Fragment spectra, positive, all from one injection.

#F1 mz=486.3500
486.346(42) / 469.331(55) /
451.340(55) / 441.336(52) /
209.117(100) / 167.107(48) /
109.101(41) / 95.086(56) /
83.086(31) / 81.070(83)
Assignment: By mass alone: 109.101 C8H13+, 95.086 C7H11+, 81.070 C6H9+. tR 347 s.

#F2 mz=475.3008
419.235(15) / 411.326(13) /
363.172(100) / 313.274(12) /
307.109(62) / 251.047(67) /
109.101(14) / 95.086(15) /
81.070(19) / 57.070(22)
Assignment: By mass alone: 95.086 C7H11+, 81.070 C6H9+, 57.070 C4H9+. tR 348 s.

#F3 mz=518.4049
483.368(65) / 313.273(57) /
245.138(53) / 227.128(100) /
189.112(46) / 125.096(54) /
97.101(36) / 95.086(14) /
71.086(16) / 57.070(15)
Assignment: Ion formula probably C28H56NO7+. tR 348 s.

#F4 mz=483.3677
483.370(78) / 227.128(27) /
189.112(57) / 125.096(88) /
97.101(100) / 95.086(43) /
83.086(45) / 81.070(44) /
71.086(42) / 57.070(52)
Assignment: Ion formula probably C28H51O6+. May be an in-source fragment. Confidence 0.89. tR 348 s.

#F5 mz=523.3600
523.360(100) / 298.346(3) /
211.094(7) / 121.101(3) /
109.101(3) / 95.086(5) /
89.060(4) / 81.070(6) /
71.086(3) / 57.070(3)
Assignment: Ion formula probably C28H52NaO7+. tR 348 s.

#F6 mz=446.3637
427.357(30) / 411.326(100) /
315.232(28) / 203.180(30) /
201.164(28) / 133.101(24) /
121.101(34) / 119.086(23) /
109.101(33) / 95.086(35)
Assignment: Tentative formulas, best first: C28H48NO3+ (score 0.63, explains 90%). The first would be C28H47NO3 as [M+H]+. Precursor loses H2O + NH3 to 411.326. By mass alone: 119.086 C9H11+, 109.101 C8H13+, 95.086 C7H11+. tR 348 s.

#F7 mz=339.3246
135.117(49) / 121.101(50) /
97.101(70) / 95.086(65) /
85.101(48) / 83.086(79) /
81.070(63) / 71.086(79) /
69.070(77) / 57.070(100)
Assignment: [M+H-H2O]+ of C22H44O3; a weak lead is 8-hydroxydocosanoic acid, CCCCCCCCCCCCCCC(O)CCCCCCC(=O)O or something close to it. Class: Fatty Acyls. Confidence 0.51. tR 349 s.

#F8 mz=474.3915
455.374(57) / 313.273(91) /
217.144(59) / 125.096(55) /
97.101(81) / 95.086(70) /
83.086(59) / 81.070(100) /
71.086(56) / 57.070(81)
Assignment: Ion formula probably C30H52NO3+. A better scan would help confirm this. Confidence 0.76. tR 349 s.

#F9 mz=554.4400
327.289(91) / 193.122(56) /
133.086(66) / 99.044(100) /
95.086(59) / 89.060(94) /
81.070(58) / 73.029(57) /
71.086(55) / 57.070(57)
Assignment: Likely formula C32H56O6 ([M+NH4]+, ion C32H60NO6+). A better scan would help confirm this. Confidence 0.84. tR 349 s.

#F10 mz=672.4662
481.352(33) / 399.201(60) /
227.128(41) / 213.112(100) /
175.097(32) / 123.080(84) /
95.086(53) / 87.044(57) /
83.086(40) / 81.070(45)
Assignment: Ion formula probably C36H66NO10+. tR 350 s.

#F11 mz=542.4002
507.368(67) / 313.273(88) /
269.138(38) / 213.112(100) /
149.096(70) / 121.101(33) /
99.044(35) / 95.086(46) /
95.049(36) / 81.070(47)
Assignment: By mass alone: 95.086 C7H11+, 81.070 C6H9+. tR 350 s.

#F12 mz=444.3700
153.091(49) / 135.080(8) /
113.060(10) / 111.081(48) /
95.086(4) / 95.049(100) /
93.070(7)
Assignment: Ion formula probably C25H50NO5+. Confidence 0.69. tR 350 s.

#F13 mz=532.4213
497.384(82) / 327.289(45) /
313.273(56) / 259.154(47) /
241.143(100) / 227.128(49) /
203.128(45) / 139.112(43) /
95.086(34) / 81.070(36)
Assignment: Ion formula probably C29H58NO7+. tR 350 s.

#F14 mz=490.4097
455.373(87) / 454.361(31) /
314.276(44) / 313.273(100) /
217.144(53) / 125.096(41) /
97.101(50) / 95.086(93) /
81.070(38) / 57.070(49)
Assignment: Ion formula probably C27H56NO6+. tR 351 s.

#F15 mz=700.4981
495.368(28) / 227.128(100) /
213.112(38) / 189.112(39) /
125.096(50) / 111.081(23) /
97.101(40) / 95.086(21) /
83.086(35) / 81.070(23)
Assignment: Ion formula probably C38H70NO10+. tR 351 s.

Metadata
Sample origin: Homo sapiens
Acquired on: Q Exactive
Method: C18 positive ESI, Q Exactive
Extract: ethanol-water (9:1)
Material: nasal cavity
Clinical group: healthy
Data set: Amerindians UrbanizationGradient
Tags: feces, urine, skin, urban
